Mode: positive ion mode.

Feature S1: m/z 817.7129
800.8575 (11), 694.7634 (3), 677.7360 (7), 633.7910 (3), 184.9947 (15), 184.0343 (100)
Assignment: Best ion formula, uncertain: C47H98N2O6P+. A better scan would help confirm this. Much of the strong signal is not assigned to this ion. Observed at 3907 s.

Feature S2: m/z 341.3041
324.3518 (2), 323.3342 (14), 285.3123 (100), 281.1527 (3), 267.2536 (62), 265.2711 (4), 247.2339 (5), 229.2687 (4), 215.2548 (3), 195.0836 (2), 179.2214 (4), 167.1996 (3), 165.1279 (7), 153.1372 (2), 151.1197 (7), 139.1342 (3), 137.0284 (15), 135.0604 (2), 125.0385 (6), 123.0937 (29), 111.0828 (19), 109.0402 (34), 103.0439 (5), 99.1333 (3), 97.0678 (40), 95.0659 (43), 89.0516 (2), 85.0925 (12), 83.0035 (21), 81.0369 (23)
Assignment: Best ion formula, uncertain: C21H41O3+. A better scan would help confirm this. Much of the strong signal is not assigned to this ion. Observed at 3923 s.

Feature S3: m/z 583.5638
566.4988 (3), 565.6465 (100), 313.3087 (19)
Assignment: Best ion formula, uncertain: C37H75O4+. A better scan would help confirm this. Much of the strong signal is not assigned to this ion. Observed at 3917 s.

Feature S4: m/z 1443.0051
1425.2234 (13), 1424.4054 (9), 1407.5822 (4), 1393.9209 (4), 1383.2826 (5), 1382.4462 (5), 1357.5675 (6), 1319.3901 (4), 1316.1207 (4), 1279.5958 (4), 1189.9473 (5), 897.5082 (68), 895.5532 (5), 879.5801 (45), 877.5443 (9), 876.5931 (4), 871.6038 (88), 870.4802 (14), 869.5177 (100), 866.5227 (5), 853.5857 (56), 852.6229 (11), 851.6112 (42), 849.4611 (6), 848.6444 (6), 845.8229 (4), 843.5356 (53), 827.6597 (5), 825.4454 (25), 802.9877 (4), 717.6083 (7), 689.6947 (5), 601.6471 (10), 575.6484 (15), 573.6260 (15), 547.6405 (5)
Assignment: Best ion formula, uncertain: C79H146NO17P2+. A better scan would help confirm this. Much of the strong signal is not assigned to this ion. Observed at 3902 s.

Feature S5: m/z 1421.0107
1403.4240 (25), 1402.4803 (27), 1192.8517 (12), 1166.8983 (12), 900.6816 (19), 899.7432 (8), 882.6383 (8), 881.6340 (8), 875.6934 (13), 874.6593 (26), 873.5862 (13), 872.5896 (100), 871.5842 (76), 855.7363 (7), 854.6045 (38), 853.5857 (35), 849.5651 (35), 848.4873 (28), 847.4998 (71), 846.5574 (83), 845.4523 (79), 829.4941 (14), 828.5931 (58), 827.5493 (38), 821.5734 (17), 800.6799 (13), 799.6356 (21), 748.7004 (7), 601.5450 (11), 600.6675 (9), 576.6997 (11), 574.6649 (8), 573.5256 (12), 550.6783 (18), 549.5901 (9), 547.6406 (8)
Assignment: Best ion formula, uncertain: C77H146NO17P2+. The selected precursor is its M+2 isotope peak. Observed at 3941 s.

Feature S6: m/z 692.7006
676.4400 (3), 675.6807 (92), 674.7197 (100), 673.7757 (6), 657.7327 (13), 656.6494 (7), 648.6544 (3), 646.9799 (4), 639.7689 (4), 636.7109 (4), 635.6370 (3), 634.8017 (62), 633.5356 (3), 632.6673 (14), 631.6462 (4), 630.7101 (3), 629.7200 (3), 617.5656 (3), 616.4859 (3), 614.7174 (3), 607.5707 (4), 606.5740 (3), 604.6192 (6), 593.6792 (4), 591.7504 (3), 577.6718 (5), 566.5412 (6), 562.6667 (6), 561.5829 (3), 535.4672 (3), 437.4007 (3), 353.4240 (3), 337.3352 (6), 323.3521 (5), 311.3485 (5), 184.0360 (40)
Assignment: Likely inorganic or metal-containing ion. Observed at 3933 s.

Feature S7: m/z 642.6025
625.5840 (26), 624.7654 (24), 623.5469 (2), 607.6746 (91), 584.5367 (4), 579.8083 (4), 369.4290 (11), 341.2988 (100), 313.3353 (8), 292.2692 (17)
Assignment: Best ion formula, uncertain: C39H80NO5+. A better scan would help confirm this. Observed at 3912 s.

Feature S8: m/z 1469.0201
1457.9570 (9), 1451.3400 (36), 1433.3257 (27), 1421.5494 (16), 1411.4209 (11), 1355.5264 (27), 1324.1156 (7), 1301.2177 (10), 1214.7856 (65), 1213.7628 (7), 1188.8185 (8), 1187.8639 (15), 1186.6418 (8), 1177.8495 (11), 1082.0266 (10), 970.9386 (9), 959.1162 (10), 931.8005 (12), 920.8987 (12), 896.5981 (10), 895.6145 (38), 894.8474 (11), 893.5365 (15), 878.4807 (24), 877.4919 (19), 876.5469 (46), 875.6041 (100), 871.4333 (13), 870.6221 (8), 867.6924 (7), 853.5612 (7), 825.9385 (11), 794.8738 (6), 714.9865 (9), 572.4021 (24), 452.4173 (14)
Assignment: Best ion formula, uncertain: C81H148NO17P2+. Much of the strong signal is not assigned to this ion. Observed at 3926 s.

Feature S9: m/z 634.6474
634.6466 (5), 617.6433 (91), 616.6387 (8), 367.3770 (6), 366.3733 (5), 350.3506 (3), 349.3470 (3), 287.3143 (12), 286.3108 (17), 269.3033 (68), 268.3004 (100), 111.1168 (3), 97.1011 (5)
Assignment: Likely formula C42H83NO2 ([M+H]+, ion C42H84NO2+). Observed at 3931 s.

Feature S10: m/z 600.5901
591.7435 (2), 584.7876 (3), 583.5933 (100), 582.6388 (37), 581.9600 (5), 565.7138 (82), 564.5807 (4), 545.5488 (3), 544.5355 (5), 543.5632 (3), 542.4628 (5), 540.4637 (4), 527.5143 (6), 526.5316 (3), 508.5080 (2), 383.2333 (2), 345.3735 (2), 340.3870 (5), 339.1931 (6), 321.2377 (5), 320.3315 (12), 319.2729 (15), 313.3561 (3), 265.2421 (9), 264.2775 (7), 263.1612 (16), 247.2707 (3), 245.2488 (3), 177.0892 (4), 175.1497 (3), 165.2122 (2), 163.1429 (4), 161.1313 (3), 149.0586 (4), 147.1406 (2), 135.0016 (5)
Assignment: Best ion formula, uncertain: C37H78NO4+. Observed at 3938 s.

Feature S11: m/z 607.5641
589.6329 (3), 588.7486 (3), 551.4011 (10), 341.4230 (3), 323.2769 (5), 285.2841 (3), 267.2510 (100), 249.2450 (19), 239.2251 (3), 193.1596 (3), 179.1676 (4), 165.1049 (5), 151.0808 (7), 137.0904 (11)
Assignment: Ion formula C39H75O4+; adduct and structure open. A better scan would help confirm this. Observed at 3913 s.

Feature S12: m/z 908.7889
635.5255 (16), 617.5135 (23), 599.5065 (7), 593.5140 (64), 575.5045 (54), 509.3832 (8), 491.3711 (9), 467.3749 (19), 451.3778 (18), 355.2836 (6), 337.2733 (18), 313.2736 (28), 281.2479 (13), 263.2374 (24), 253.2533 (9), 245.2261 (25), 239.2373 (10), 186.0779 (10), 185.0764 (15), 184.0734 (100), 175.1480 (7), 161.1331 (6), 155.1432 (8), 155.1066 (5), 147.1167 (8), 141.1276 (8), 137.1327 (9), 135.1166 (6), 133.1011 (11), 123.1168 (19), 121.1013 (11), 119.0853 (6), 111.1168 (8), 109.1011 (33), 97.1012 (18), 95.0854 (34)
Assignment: Fragments with one fitting formula: 161.1331 C12H17+, 155.1432 C10H19O+, 147.1167 C11H15+, 141.1276 C9H17O+, 137.1327 C10H17+, 135.1166 C10H15+, 133.1011 C10H13+, 123.1168 C9H15+, 121.1013 C9H13+, 119.0853 C9H11+, 111.1168 C8H15+, 109.1011 C8H13+, 97.1012 C7H13+, 95.0854 C7H11+. Observed at 3929 s.

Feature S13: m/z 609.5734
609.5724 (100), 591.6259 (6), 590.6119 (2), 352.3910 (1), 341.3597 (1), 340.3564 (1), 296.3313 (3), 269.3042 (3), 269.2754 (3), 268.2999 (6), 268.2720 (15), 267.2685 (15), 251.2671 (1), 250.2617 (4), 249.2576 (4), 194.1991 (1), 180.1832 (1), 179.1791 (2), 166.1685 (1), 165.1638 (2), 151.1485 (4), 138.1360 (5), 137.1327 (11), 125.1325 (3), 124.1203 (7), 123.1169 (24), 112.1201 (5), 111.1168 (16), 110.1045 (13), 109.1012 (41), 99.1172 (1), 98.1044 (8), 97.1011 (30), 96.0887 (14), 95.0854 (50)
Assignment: Fragments with one fitting formula: 151.1485 C11H19+, 137.1327 C10H17+, 125.1325 C9H17+, 123.1169 C9H15+, 111.1168 C8H15+, 109.1012 C8H13+, 97.1011 C7H13+, 95.0854 C7H11+. Ranked ion formulas (unconfirmed): C38H77N2OS+ 0.25. Observed at 3924 s.

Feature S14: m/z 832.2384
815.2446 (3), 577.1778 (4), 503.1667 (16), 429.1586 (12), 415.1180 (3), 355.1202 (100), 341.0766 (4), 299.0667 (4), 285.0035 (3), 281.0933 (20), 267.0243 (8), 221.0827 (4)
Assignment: Likely siloxane background ion. A better scan would help confirm this. Observed at 3913 s.

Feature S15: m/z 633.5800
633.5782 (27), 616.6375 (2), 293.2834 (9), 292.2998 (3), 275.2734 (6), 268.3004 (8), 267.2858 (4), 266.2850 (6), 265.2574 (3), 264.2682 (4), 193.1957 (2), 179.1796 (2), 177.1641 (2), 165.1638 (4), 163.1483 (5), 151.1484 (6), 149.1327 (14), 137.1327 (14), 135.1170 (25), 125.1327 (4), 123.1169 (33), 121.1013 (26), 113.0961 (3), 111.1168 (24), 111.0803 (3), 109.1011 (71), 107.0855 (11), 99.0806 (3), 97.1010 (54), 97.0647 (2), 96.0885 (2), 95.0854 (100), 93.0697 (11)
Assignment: Best ion formula, uncertain: C41H77O4+. Observed at 3923 s.
Fragment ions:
- m/z 93.0697 C7H9+
- m/z 95.0854 C7H11+
- m/z 97.1010 C7H13+
- m/z 107.0855 C8H11+
- m/z 109.1011 C8H13+
- m/z 111.1168 C8H15+
- m/z 121.1013 C9H13+
- m/z 123.1169 C9H15+
- m/z 125.1327 C9H17+
- m/z 135.1170 C10H15+
- m/z 137.1327 C10H17+
- m/z 149.1327 C11H17+
- m/z 151.1484 C11H19+
- m/z 163.1483 C12H19+
- m/z 275.2734 C20H35+
- m/z 293.2834 C20H37O+
- m/z 633.5782 precursor

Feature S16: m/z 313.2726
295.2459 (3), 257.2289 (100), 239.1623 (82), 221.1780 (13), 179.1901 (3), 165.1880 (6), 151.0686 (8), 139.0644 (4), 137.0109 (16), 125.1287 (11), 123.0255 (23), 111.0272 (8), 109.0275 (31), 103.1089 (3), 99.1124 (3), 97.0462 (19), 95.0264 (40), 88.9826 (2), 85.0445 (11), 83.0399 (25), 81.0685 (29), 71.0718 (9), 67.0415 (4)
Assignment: Best ion formula, uncertain: C19H37O3+. A better scan would help confirm this. Much of the strong signal is not assigned to this ion. Observed at 3918 s.

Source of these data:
Sample origin: Homo sapiens
Acquired on: LTQ Orbitrap Velos
Study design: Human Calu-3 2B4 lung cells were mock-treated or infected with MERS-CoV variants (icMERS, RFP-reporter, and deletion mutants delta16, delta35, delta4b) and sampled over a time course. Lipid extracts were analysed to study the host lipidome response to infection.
Method: lipidomics, positive mode
Time: 0 hours
Material: Calu-3 2B4 cells
Treatment: mock infection
Dataset: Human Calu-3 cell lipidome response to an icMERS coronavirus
